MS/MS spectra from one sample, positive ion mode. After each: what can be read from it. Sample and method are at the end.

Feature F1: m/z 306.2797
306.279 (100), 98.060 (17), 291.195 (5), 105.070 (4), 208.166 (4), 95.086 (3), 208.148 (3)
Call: Tentatively the lipid FA 16:2 amide of pyrrolidine (C20H35NO, [M+H]+). (p = 0.58). Observed at 6.6 min.
Assigned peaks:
  95.086 C7H11+
  98.060 C5H8NO+
  105.070 C8H9+
  306.279 precursor

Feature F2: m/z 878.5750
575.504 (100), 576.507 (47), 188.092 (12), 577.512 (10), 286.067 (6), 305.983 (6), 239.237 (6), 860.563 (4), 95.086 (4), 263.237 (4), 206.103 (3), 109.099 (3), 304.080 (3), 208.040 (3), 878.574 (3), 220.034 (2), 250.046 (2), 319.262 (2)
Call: Tentatively CCCCCC=CCC=CCCCCCCCC(=O)OC(COC(=O)CCCCCCCCCCCCCCC)COP(=O)(O)OCCNCC1(O)OCC(O)C(O)C1O or a related isomer (C45H84NO13P, [M+H]+). (p = 0.59). Observed at 10.5 min.
Possible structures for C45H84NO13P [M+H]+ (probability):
  CCCCCC=CCC=CCCCCCCCC(=O)OC(COC(=O)CCCCCCCCCCCCCCC)COP(=O)(O)OCCNCC1(O)OCC(O)C(O)C1O (0.59)
  none of these (0.41)
Assigned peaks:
  188.092 C8H14NO4+
  239.237 C16H31O+
  575.504 C37H67O4+
  860.563 C45H83NO12P+
  878.574 precursor

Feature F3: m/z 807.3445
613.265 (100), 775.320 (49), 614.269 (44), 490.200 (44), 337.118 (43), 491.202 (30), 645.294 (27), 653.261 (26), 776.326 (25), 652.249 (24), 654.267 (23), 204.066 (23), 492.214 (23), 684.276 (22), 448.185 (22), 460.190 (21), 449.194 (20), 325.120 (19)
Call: Tentatively C=CC1=C(C)C(Cc2[nH]c(C3c4[nH]c(Cc5[nH]c(C=O)c(C)c5CCOC5OC(CO)C(O)C(O)C5O)c(C)c4C(=O)C3C(=O)OC)c(CCC(=O)O)c2C)NC1=O or a related isomer (C41H50N4O13, [M+H]+). Likely class: Tetrapyrroles and derivatives. (p = 0.62). Observed at 4.9 min.
Possible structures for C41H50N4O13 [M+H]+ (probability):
  C=CC1=C(C)C(Cc2[nH]c(C3c4[nH]c(Cc5[nH]c(C=O)c(C)c5CCOC5OC(CO)C(O)C(O)C5O)c(C)c4C(=O)C3C(=O)OC)c(CCC(=O)O)c2C)NC1=O (0.62)
  none of these (0.38)
Assigned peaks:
  204.066 C11H10NO3+
  337.118 C19H17N2O4+
  448.185 C25H26N3O5+
  449.194 C25H27N3O5+•
  460.190 C31H26NO3+
  491.202 C24H31N2O9+
  492.214 C27H30N3O6+
  645.294 C40H41N2O6+
  652.249 C33H38N3O11+
  653.261 C35H41O12+
  654.267 C33H40N3O11+
  684.276 C34H42N3O12+
  775.320 C40H47N4O12+
  776.326 C40H48N4O12+•

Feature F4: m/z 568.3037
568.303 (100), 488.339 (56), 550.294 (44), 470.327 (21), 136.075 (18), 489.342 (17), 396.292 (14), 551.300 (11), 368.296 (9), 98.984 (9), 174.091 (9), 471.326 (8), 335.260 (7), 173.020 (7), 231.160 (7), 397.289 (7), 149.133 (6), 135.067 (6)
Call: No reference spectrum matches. No formula scored well. Neutral losses: H2O to 550.294, H3PO4 to 470.327. Fragments with one fitting formula: 136.075 C8H10NO+. Observed at 7.5 min.

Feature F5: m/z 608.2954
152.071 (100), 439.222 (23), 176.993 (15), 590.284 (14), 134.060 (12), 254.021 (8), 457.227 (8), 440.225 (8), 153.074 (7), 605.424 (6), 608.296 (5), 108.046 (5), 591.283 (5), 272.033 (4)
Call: Ion formula probably C29H48NNaO9P+. (p = 0.55). Observed at 7.5 min.
Assigned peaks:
  134.060 C8H8NO+
  152.071 C8H10NO2+
  439.222 C21H37NaO6P+
  590.284 C29H46NNaO8P+
  608.296 precursor

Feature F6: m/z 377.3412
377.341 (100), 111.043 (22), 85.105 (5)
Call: Ion C25H45O2+, likely [M+H]+ of C25H44O2; structure open. A better scan would help confirm this. (p = 0.78). Observed at 10.1 min.
Possible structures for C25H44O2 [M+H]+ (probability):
  4-nonadecoxyphenol, CCCCCCCCCCCCCCCCCCCOc1ccc(O)cc1 (0.26)
  3-nonadecoxyphenol, CCCCCCCCCCCCCCCCCCCOc1cccc(O)c1 (0.13)
  5-Nonadecylresorcinol, CCCCCCCCCCCCCCCCCCCc1cc(O)cc(O)c1 (0.03)
  3-(5-pentyltetradecoxy)phenol, CCCCCCCCCC(CCCCC)CCCCOc1cccc(O)c1 (0.03)
  2-decoxy-5-nonylphenol, CCCCCCCCCCOc1ccc(CCCCCCCCC)cc1O (0.03)
  none of these (0.52)
Assigned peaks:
  111.043 C6H7O2+
  377.341 precursor

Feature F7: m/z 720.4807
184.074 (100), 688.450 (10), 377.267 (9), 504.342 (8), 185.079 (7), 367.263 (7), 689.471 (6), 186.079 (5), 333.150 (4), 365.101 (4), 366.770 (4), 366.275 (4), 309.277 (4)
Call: Likely the lipid PS 31:1 (C37H70NO10P, [M+H]+). A better scan would help confirm this. (p = 0.85). Observed at 8.2 min.
Assigned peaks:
  184.074 C5H15NO4P+
  333.150 C22H21O3+
  365.101 C14H22O9P+
  367.263 C25H35O2+
  377.267 C23H37O4+

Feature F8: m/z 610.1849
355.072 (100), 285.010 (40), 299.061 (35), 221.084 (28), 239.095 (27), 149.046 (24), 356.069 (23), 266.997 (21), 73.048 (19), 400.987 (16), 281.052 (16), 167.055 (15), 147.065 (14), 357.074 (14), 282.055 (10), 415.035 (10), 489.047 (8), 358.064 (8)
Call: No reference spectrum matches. No formula scored well. Fragments with one fitting formula: 149.046 C6H5N4O+, 147.065 C6H11O4+. Observed at 11.7 min.

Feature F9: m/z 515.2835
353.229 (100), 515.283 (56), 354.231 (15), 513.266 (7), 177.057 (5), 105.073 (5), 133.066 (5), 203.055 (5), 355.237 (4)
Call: Ion C24H44NaO10+, likely [M+Na]+ of C24H44O10; structure open. A better scan would help confirm this. (p = 0.89). Observed at 4.8 min.
Assigned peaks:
  203.055 C8H11O6+
  353.229 C18H34NaO5+
  515.283 precursor

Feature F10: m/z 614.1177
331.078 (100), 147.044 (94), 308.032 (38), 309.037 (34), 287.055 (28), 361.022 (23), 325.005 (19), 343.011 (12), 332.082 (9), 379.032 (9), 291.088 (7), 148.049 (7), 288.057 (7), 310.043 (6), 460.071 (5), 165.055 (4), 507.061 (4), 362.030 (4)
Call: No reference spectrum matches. Candidate ion formulas, none certain: C25H28NO15S+ (score 0.47, explains 94%). Observed at 4.8 min.

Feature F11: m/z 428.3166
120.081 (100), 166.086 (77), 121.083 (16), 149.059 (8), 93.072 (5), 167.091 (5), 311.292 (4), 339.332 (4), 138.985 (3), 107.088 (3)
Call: Tentatively the lipid FA 18:2 amide of phenylalanine (C27H41NO3, [M+H]+). (p = 0.67). Observed at 8.6 min.
Assigned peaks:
  120.081 C8H10N+
  149.059 C9H9O2+
  166.086 C9H12NO2+

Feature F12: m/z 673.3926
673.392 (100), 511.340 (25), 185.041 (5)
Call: Ion C36H58NaO10+, likely [M+Na]+ of C36H58O10; structure open. (p = 0.98). Observed at 5.2 min.
Possible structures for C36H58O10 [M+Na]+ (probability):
  Pedunculoside, CC1CCC2(C(=O)OC3OC(CO)C(O)C(O)C3O)CCC3(C)C(=CCC4C5(C)CCC(O)C(C)(CO)C5CCC43C)C2C1(C)O (0.07)
  CC1C(CO)CCC2(C(=O)OC3OC(CO)C(O)C(O)C3O)CCC3(C)C(=CCC4C5(C)CC(O)C(O)C(C)(C)C5CCC43C)C12 (0.04)
  Rosamultin, CC1CCC2(C(=O)OC3OC(CO)C(O)C(O)C3O)CCC3(C)C(=CCC4C5(C)CC(O)C(O)C(C)(C)C5CCC43C)C2C1(C)O (0.03)
  none of these (0.86)
Assigned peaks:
  185.041 C6H10NaO5+
  511.340 C30H48NaO5+
  673.392 precursor

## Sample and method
Source given for the study: food metagenome
Instrument: maXis
Preparation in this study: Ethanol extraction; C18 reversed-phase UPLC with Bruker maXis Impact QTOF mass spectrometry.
Run details: extract: ethanol; material: food; method: C18 RP-UPLC, Bruker maXis Impact QTOF
Dataset: ONR - Human Diet - QTOF
Tags: food
Repository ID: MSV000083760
